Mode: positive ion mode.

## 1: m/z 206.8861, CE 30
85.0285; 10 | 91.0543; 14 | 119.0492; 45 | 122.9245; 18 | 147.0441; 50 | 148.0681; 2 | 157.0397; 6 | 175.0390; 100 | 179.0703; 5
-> Reads as inorganic or metal-containing ion. A better scan would help confirm this. Confidence 0.78. The spectrum may be mixed. Elutes at 7.1 min.

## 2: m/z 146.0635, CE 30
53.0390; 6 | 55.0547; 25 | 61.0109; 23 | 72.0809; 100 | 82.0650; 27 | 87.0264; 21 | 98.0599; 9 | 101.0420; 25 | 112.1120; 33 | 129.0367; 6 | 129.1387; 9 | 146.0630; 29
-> [M+H]+ of C6H11NOS; a weak lead is 5-methylsulfinylpentyl nitrile, C[S+]([O-])CCCCC#N or something close to it. Confidence 0.51. The spectrum may be mixed. Elutes at 7.1 min.
Possible structures for C6H11NOS [M+H]+ (probability): 5-methylsulfinylpentyl nitrile, C[S+]([O-])CCCCC#N: 0.39 | other: 0.61
Fragment ions: 146.0630 precursor | 129.0367 C6H9OS+ | 101.0420 C5H9S+ | 98.0599 C5H8NO+ | 87.0264 C4H7S+ | 82.0650 C5H8N+ | 72.0809 C4H10N+ | 61.0109 C2H5S+ | 55.0547 C4H7+ | 53.0390 C4H5+

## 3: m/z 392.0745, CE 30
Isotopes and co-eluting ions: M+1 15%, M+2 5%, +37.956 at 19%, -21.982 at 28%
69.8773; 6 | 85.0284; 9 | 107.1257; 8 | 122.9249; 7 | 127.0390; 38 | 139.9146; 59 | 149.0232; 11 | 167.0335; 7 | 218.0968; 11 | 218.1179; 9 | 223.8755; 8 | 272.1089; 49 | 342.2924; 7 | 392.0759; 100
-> Reads as inorganic or metal-containing ion. A better scan would help confirm this. Confidence 0.78. Elutes at 7.1 min.

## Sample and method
Sample origin: Arabidopsis thaliana
MS platform: Thermo Q Exactive HF hybrid Orbitrap
Method: HILIC amide, positive mode
Material: plant tissue
Data set: Arabidopsis Nit1 knockout metabolomics
Repository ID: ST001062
